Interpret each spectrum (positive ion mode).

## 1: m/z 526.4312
Top: 89.0602; 133.0858
High: 57.0707 [C4H9+]; 71.0861 [C5H11+]
Mid: 85.1017 [C6H13+]; 101.0602 [C5H9O2+]; 111.0443 [C6H7O2+]; 129.0544 [C6H9O3+]; 138.0289; 177.1127
Tentatively CCCCCCCCCCCCCOCCOCCOCCOCCOCCOCCOCCO or a related isomer (C27H56O8, [M+NH4]+). Class: Organooxygen compounds. Estimated probability 0.52. Retention time: 27.3 min.
Candidates for C27H56O8 [M+NH4]+, with the chance of each: CCCCCCCCCCCCCOCCOCCOCCOCCOCCOCCOCCO (0.39) | CC(C)CCCCCCCCCCOCCOCCOCCOCCOCCOCCOCCO (0.04) | none of these (0.57)

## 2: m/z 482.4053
Top: 89.0602; 133.0859
Mid: 67.0549 [C5H7+]; 95.0858 [C7H11+]; 109.1014 [C8H13+]; 177.1124; 195.0990; 283.1744; 383.2416; 480.3397
Likely formula C25H52O7 ([M+NH4]+, ion C25H56NO7+). Estimated probability 0.89. Retention time: 27.2 min.
Candidates for C25H52O7 [M+NH4]+, with the chance of each: CCCCCCCCCCCCCOCCOCCOCCOCCOCCOCCO (0.26) | none of these (0.74)

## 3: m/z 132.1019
Top: 73.0291 [C3H5O2+ (C3H9N lost)]; 130.1590; 132.1019 [C6H14NO2+ precursor]
High: 60.0816 [C3H10N+ (C3H4O2 lost)]
Mid: 57.0707 [C4H9+ (C2H5NO2 lost)]; 74.0971 [C4H12N+ (C2H2O2 lost)]; 88.0047; 88.0222; 97.0099; 130.0649
Ion formula C6H14NO2+; adduct and structure open. May be an in-source fragment. Estimated probability 0.96. Retention time: 27.3 min.

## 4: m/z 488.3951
Top: 109.1015 [C8H13+]; 229.1433 [C12H21O4+]; 299.2578 [C18H35O3+ (C9H19NO3 lost)]
High: 67.0550 [C5H7+]; 173.1172 [C9H17O3+]; 453.3572 [C27H49O5+ (H2O + NH3 lost)]
Mid: 95.0860 [C7H11+]; 155.1065 [C9H15O2+]; 300.2613; 454.3607
Tentative composition C27H54NO6+. Retention time: 27.1 min.

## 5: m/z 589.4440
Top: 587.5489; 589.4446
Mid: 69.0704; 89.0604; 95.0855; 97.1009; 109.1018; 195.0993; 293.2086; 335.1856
Fragments with one fitting formula: 109.1018 C8H13+, 95.0855 C7H11+, 89.0604 C4H9O2+, 69.0704 C5H9+. No confident formula. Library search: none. Retention time: 27.2 min.

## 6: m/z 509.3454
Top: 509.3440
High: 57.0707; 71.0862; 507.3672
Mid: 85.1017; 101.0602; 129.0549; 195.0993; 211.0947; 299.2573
Fragments with one fitting formula: 129.0549 C6H9O3+, 101.0602 C5H9O2+, 85.1017 C6H13+. No confident formula. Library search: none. Retention time: 27.1 min.

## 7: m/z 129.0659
Top: 59.0612 [C2H7N2+ (C3H2O2 lost)]; 60.0452 [C2H6NO+ (C3H3NO lost)]; 88.0762
High: 83.0609 [C4H7N2+ (CH2O2 lost)]
Mid: 87.0559 [C3H7N2O+ (C2H2O lost)]; 101.0713 [C4H9N2O+ (CO lost)]
Low: 57.0708; 74.0971; 89.0795
Ion formula C5H9N2O2+; adduct and structure open. Estimated probability 0.99. Retention time: 27.1 min.

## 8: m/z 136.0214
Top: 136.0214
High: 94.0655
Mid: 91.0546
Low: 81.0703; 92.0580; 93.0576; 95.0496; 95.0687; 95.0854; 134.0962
Tentative composition C7H6NS+. Retention time: 27.3 min.

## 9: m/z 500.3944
Top: 109.1015 [C8H13+]; 229.1430 [C12H21O4+]; 311.2575
High: 67.0549 [C5H7+]; 95.0861 [C7H11+]; 173.1168 [C9H17O3+]; 313.2728
Mid: 81.0706 [C6H9+]; 83.0860 [C6H11+]; 312.2611
Likely formula C28H50O6 ([M+NH4]+, ion C28H54NO6+). Estimated probability 0.94. Retention time: 27.2 min.

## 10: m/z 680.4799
Top: 495.2655 [C30H40O4P+ (C12H27N lost)]
High: 496.2690; 551.3280
Mid: 57.0707 [C4H9+]; 91.0547 [C7H7+]; 95.0859 [C7H11+]; 109.1015 [C8H13+]; 439.2032 [C26H32O4P+]; 523.4728; 552.3301
Tentatively Tris(2,4-di-tert-butylphenyl)phosphate, CC(C)(C)c1ccc(OP(=O)(Oc2ccc(C(C)(C)C)cc2C(C)(C)C)Oc2ccc(C(C)(C)C)cc2C(C)(C)C)c(C(C)(C)C)c1 or a related isomer (C42H63O4P, [M+NH4]+). Estimated probability 0.53. Retention time: 27.3 min.
Candidates for C42H63O4P [M+NH4]+, with the chance of each: Tris(2,4-di-tert-butylphenyl)phosphate, CC(C)(C)c1ccc(OP(=O)(Oc2ccc(C(C)(C)C)cc2C(C)(C)C)Oc2ccc(C(C)(C)C)cc2C(C)(C)C)c(C(C)(C)C)c1 (0.07) | tris(3,5-ditert-butylphenyl) phosphate, CC(C)(C)c1cc(OP(=O)(Oc2cc(C(C)(C)C)cc(C(C)(C)C)c2)Oc2cc(C(C)(C)C)cc(C(C)(C)C)c2)cc(C(C)(C)C)c1 (0.03) | none of these (0.90)

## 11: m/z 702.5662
Top: 91.0547 [C7H7+]
High: 81.0705 [C6H9+]; 83.0861 [C6H11+]; 95.0859 [C7H11+]; 109.1014 [C8H13+]; 431.3150
Mid: 57.0707 [C4H9+]; 69.0706 [C5H9+]; 97.1016 [C7H13+]; 549.4882 [C35H65O4+ (C8H11NO2 lost)]
Likely formula C43H72O6 ([M+NH4]+, ion C43H76NO6+). Estimated probability 0.77. Retention time: 27.4 min.

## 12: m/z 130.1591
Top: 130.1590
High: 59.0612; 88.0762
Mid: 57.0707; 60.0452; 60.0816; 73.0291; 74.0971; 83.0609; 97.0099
Tentative composition C8H20N+. Retention time: 27.4 min.

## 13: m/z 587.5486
Top: 587.5480 [C36H72N2NaO2+ precursor]
Mid: 89.0601
Low: 57.0707 [C4H9+]; 71.0861 [C5H11+]; 83.0860 [C6H11+]; 95.0861 [C7H11+]; 109.1014 [C8H13+]; 113.1353; 133.0856; 297.2767
Tentatively N-[2-(hexadecanoylamino)ethyl]octadecanamide, CCCCCCCCCCCCCCCCCC(=O)NCCNC(=O)CCCCCCCCCCCCCCC or a related isomer (C36H72N2O2, [M+Na]+). This ion alone may not settle the call. Estimated probability 0.69. Retention time: 27.3 min.

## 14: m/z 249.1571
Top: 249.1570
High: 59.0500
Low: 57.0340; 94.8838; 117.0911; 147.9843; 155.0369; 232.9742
Fragments with one fitting formula: 117.0911 C6H13O2+, 57.0340 C3H5O+. No confident formula. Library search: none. Retention time: 27.3 min.

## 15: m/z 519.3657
Top: 195.0990 [C9H16NaO3+]; 519.3655 [C29H52NaO6+ precursor]
Mid: 95.0862 [C7H11+]; 109.1015 [C8H13+]; 196.1022; 251.1258 [C12H20NaO4+]; 325.2724 [C18H38NaO3+ (C11H14O3 lost)]; 327.2899 [C20H39O3+ (C9H13NaO3 lost)]
Low: 69.0705 [C5H9+]; 81.0705 [C6H9+]
Tentative composition C29H52NaO6+. Retention time: 27.1 min.

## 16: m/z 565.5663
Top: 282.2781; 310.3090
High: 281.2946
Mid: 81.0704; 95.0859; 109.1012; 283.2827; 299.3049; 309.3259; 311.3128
Ion formula C36H73N2O2+; adduct and structure open. Retention time: 27.3 min.

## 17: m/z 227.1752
Top: 227.1751 [C12H23N2O2+ precursor]
High: 109.1014 [C8H13+ (C4H10N2O2 lost)]
Mid: 67.0548 [C5H7+ (C7H16N2O2 lost)]; 83.0860 [C6H11+ (C6H12N2O2 lost)]; 90.9771; 95.0858 [C7H11+ (C5H12N2O2 lost)]; 96.0813 [C6H10N+ (C6H13NO2 lost)]; 114.0913 [C6H12NO+ (C6H11NO lost)]; 161.9690; 209.1651 [C12H21N2O+ (H2O lost)]
Tentative composition C12H23N2O2+. Estimated probability 0.57. Retention time: 27.3 min.

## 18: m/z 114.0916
Top: 74.0971; 114.0915 [C6H12NO+ precursor]
High: 71.0611
Mid: 59.0612; 73.0767; 74.0607 [C3H8NO+ (C3H4 lost)]; 83.0861; 96.0811 [C6H10N+ (H2O lost)]; 98.0718; 112.0509
Tentative composition C6H12NO+. Estimated probability 0.84. Retention time: 27.4 min.

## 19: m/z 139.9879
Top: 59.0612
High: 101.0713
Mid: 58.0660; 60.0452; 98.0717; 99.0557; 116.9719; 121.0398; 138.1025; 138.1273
Reads as inorganic or metal-containing ion. This scan alone may not settle the call. Estimated probability 0.78. Retention time: 27.4 min.

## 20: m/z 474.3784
Top: 285.2419
High: 89.0602; 109.1015 [C8H13+]; 173.1167 [C9H17O3+]; 229.1432 [C12H21O4+]
Mid: 67.0549 [C5H7+]; 101.0715; 133.0863; 286.2451; 439.3412
Ion formula C26H52NO6+; adduct and structure open. Class: Glycerolipids. Estimated probability 1.00. Retention time: 27.3 min.

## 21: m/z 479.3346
Top: 195.0990 [C9H16NaO3+]; 479.3340 [C26H48NaO6+ precursor]
High: 285.2422 [C17H33O3+ (C9H15NaO3 lost)]
Mid: 67.0550 [C5H7+]; 109.1015 [C8H13+]; 173.1173 [C9H17O3+]; 196.1023; 251.1241; 286.2461; 383.2418 [C19H36NaO6+ (C7H12 lost)]
Likely formula C26H48O6 ([M+Na]+, ion C26H48NaO6+). Estimated probability 0.96. Retention time: 27.2 min.

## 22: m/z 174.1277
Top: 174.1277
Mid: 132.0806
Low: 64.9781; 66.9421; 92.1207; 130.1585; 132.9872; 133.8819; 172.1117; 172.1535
Likely formula C12H15N ([M+H]+, ion C12H16N+). Retention time: 27.1 min.

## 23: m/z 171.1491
Top: 59.0612 [C2H7N2+ (C7H12O lost)]; 171.1490 [C9H19N2O+ precursor]
High: 60.0452 [C2H6NO+ (C7H13N lost)]; 72.0451 [C3H6NO+ (C6H13N lost)]; 87.0558 [C3H7N2O+ (C6H12 lost)]; 89.0714 [C3H9N2O+ (C6H10 lost)]; 100.0870; 101.0714 [C4H9N2O+ (C5H10 lost)]
Mid: 128.0817; 130.1593
Likely formula C9H18N2O ([M+H]+, ion C9H19N2O+). Estimated probability 0.87. Retention time: 27.2 min.

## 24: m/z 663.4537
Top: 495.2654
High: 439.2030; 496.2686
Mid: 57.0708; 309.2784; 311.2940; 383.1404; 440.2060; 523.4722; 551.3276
Ion formula C42H64O4P+; adduct and structure open. Retention time: 27.4 min.

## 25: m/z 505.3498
Top: 195.0990 [C9H16NaO3+]; 505.3497 [C28H50NaO6+ precursor]
High: 109.1012 [C8H13+]; 311.2588 [C19H35O3+ (C9H15NaO3 lost)]; 453.3551
Mid: 81.0705 [C6H9+]; 95.0860 [C7H11+]; 154.1229; 173.1171 [C9H17O3+]; 251.1253 [C12H20NaO4+]
Tentative composition C28H50NaO6+. Retention time: 27.3 min.

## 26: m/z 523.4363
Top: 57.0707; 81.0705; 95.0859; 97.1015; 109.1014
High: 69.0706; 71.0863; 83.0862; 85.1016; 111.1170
Ranked ion formulas (unconfirmed): C32H59O5+ 0.72. The first would be C32H58O5 as [M+H]+. Under C32H59O5+: fragment formulas: 111.1170 C8H15+, 109.1014 C8H13+, 97.1015 C7H13+, 95.0859 C7H11+, 85.1016 C6H13+, 83.0862 C6H11+, 81.0705 C6H9+, 71.0863 C5H11+, 69.0706 C5H9+, 57.0707 C4H9+. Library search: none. Retention time: 27.0 min.

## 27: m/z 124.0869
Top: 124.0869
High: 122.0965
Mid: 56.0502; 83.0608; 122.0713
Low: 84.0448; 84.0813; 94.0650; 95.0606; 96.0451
Ion formula C6H10N3+; adduct and structure open. Retention time: 27.3 min.

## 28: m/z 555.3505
Top: 89.0603; 211.0940 [C7H11N6O2+]; 393.2611
High: 57.0708 [C4H9+]; 133.0860; 138.0282; 199.1330 [C11H19O3+]; 299.2560 [C14H31N6O+]; 311.2946 [C20H39O2+]; 321.2411 [C16H29N6O+]
Tentative composition C26H47N6O7+. This spectrum alone may not be enough to confirm it. Estimated probability 0.76. Retention time: 27.3 min.

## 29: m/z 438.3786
Top: 89.0602; 109.1015 [C8H13+]; 133.0860
High: 67.0549 [C5H7+]; 81.0704 [C6H9+]
Mid: 57.0707 [C4H9+]; 71.0862 [C5H11+]; 95.0861 [C7H11+]; 173.1171 [C9H17O3+]; 239.1496 [C10H23O6+ (C13H29N lost)]
Tentative composition C23H52NO6+. This spectrum alone may not be enough to confirm it. Estimated probability 0.62. Retention time: 27.2 min.
Candidates for C23H48O6 [M+NH4]+, with the chance of each: 2-[2-[2-[2-(2-tridecoxyethoxy)ethoxy]ethoxy]ethoxy]ethanol, CCCCCCCCCCCCCOCCOCCOCCOCCOCCO (0.10) | CCCCCCCCCCCC(C)OCCOCCOCCOCCOCCO (in silico) (0.06) | none of these (0.84)

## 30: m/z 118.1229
Top: 118.1228 [C6H16NO+ precursor]
High: 100.1124 [C6H14N+ (H2O lost)]
Mid: 56.0503 [C3H6N+ (C3H10O lost)]; 71.0611; 72.0815 [C4H10N+ (C2H6O lost)]; 74.0971 [C4H12N+ (C2H4O lost)]; 76.0399; 85.0401; 86.0969 [C5H12N+ (CH4O lost)]; 116.1184
Tentative composition C6H16NO+. Estimated probability 0.51. Retention time: 27.4 min.
Candidates for C6H15NO [M+H]+, with the chance of each: hexyl(oxido)azanium, CCCCCC[NH2+][O-] (0.05) | N-propylpropan-1-amine oxide, CCC[NH+]([O-])CCC (0.05) | none of these (0.90)

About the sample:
Source: Streptomyces nojiriensis
Mass spectrometer: Q Exactive HF
Study design: Test upload of LC-MS data from Streptomyces nojiriensis, strain JCM3382, with three runs that appear to be replicates.
Run details: strain: JCM3382
Study: Test upload 20210730 test Data set
MassIVE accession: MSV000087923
